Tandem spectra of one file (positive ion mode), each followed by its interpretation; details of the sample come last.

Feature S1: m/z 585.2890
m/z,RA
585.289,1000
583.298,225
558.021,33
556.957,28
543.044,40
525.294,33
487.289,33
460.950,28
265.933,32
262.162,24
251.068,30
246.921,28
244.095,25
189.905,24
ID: Best ion formula, uncertain: C24H50KO13+. This scan alone may not settle the call. RT = 184 s

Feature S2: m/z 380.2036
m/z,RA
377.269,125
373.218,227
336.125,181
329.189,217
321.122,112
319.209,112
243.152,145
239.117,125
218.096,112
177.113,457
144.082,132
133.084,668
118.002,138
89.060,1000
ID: Fragments with one fitting formula: 89.060 C4H9O2+. RT = 201 s

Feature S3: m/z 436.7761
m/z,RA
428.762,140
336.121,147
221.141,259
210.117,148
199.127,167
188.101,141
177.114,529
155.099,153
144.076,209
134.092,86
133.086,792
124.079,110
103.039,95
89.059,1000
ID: Fragments with one fitting formula: 133.086 C6H13O3+, 103.039 C4H7O3+, 89.059 C4H9O2+. RT = 209 s

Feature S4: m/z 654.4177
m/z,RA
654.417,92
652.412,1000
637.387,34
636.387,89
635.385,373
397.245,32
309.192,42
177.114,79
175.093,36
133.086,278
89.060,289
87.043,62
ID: [M+NH4]+ of C28H58O15, probably HO-PEG14-OH, OCCOCCOCCOCCOCCOCCOCCOCCOCCOCCOCCOCCOCCOCCO. The selected precursor is its M+2 isotope peak. RT = 193 s

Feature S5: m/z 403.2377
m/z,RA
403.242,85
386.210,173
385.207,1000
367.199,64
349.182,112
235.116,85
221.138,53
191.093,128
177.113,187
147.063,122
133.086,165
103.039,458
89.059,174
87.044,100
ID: Reads as magnesium adduct ion (MgC14H36N4O6Na+). RT = 162 s

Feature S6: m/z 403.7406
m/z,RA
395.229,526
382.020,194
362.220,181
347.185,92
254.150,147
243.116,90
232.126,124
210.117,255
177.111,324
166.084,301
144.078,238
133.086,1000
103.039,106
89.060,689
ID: Fragments with one fitting formula: 133.086 C6H13O3+, 103.039 C4H7O3+, 89.060 C4H9O2+. RT = 204 s

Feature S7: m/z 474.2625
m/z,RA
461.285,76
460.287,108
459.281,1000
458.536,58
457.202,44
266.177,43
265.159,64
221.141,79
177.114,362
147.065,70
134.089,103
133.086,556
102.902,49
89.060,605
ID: Fragments with one fitting formula: 133.086 C6H13O3+, 89.060 C4H9O2+. RT = 176 s

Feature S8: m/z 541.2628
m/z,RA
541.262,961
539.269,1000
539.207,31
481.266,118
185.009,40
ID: Best ion formula, uncertain: C22H46KO12+. This scan alone may not settle the call. RT = 180 s

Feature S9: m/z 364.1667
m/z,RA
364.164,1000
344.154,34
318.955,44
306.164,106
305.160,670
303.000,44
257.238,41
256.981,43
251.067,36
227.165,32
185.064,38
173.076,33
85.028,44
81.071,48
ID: Best ion formula, uncertain: C21H22N3O3+. This scan alone may not settle the call. RT = 156 s

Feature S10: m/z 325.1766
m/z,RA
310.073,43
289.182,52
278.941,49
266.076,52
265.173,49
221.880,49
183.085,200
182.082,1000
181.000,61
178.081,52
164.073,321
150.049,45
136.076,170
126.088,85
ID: Best ion formula, uncertain: C16H25N2O5+. This scan alone may not settle the call. RT = 178 s

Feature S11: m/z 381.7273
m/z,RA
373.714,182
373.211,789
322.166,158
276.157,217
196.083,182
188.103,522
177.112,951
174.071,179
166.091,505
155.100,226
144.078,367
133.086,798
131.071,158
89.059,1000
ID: Fragments with one fitting formula: 133.086 C6H13O3+, 89.059 C4H9O2+. RT = 199 s

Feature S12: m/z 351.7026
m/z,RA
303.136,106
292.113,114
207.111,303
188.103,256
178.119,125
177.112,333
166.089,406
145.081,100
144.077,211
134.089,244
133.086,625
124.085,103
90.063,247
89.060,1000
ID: Fragments with one fitting formula: 133.086 C6H13O3+, 89.060 C4H9O2+. RT = 196 s

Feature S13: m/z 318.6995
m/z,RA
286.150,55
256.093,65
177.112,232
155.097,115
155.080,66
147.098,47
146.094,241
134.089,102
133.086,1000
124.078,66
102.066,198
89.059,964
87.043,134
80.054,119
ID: Fragments with one fitting formula: 89.059 C4H9O2+, 87.043 C4H7O2+. RT = 192 s

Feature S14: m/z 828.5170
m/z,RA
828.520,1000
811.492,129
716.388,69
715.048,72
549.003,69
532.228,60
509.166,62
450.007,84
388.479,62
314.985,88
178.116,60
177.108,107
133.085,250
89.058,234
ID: Best ion formula, uncertain: C36H78NO19+. This scan alone may not settle the call. RT = 207 s

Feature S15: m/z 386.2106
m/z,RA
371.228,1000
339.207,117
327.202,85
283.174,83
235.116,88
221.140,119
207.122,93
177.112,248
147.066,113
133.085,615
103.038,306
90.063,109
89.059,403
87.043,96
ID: Fragments with one fitting formula: 103.038 C4H7O3+, 89.059 C4H9O2+, 87.043 C4H7O2+. RT = 163 s

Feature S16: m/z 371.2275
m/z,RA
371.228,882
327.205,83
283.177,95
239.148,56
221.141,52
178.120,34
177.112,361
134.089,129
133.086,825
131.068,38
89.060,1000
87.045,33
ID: [M+H]+ of C16H34O9, probably Octaethylene glycol, OCCOCCOCCOCCOCCOCCOCCOCCO. Likely class: Organooxygen compounds. RT = 162 s.
Fragment ions: 89.060 C4H9O2+ from *CCOCCO; 133.086 C6H13O3+ from *CCOCCOCCO; 177.112 C8H17O4+ from *CCOCCOCCOCCO; 239.148 C10H23O6+ from *OCCOCCOCCOCCOCCO; 371.228 precursor
Ranked candidates for C16H34O9 [M+H]+: Octaethylene glycol, OCCOCCOCCOCCOCCOCCOCCOCCO 0.89; not listed 0.11

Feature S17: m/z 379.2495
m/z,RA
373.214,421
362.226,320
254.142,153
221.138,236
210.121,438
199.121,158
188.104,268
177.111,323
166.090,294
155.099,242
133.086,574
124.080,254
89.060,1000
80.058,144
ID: Best ion formula, uncertain: C22H35O5+. This scan alone may not settle the call. RT = 200 s

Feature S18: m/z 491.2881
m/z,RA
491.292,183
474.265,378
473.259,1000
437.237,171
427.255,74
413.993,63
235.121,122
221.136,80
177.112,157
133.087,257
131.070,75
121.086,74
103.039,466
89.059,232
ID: Fragments with one fitting formula: 121.086 C5H13O3+, 103.039 C4H7O3+, 89.059 C4H9O2+. RT = 176 s

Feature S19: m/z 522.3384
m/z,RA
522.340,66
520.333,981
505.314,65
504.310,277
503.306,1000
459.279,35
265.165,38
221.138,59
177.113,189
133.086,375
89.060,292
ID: Fragments with one fitting formula: 133.086 C6H13O3+, 89.060 C4H9O2+. RT = 180 s

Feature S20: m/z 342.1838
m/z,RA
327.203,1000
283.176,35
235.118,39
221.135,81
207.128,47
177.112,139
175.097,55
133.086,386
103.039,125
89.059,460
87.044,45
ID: Reads as magnesium adduct ion (MgC18H28N3S+). RT = 155 s

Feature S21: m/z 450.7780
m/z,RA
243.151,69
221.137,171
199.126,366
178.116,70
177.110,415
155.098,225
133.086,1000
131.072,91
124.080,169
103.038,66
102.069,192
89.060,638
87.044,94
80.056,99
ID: Fragments with one fitting formula: 133.086 C6H13O3+, 103.038 C4H7O3+, 89.060 C4H9O2+, 87.044 C4H7O2+. RT = 211 s

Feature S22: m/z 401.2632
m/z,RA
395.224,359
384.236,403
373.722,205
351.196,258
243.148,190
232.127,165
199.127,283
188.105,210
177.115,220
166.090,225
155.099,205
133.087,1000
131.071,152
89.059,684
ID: Losses from the precursor: NH3 to 384.236. Fragments with one fitting formula: 89.059 C4H9O2+. RT = 203 s

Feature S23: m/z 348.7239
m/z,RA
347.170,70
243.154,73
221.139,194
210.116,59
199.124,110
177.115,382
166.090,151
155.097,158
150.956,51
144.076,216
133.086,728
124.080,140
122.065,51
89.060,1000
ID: Fragments with one fitting formula: 133.086 C6H13O3+, 89.060 C4H9O2+. RT = 196 s

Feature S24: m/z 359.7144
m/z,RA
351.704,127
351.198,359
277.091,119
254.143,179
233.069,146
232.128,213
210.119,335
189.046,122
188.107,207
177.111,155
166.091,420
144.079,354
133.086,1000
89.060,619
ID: Fragments with one fitting formula: 133.086 C6H13O3+, 89.060 C4H9O2+. RT = 196 s

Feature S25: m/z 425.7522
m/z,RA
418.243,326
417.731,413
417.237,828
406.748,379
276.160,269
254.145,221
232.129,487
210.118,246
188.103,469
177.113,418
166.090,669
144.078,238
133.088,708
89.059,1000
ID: Fragments with one fitting formula: 89.059 C4H9O2+. RT = 206 s

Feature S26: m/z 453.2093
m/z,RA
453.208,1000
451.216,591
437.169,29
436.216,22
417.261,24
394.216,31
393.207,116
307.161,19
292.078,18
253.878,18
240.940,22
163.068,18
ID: Best ion formula, uncertain: C24H31F2O6+. This scan alone may not settle the call. RT = 168 s

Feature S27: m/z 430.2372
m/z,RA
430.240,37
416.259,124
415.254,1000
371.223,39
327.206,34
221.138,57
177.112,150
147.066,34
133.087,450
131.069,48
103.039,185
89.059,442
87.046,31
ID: Fragments with one fitting formula: 103.039 C4H7O3+, 89.059 C4H9O2+. RT = 169 s

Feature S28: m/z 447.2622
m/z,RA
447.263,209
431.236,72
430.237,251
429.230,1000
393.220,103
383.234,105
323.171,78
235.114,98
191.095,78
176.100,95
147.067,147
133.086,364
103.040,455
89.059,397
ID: Losses from the precursor: NH3 to 430.237. Fragments with one fitting formula: 89.059 C4H9O2+. RT = 170 s

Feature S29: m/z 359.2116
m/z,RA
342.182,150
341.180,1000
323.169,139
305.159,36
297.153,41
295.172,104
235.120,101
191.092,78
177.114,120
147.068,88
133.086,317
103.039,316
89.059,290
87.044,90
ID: Reads as magnesium adduct ion (MgC17H35O4S+). RT = 155 s

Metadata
Sample origin: Homo sapiens
MS platform: maXis
Study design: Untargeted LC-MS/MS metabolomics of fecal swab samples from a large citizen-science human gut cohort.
Material: feces
Extract: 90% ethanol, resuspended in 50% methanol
Clinical group: healthy
Project: AmericanGut3K dataset
MassIVE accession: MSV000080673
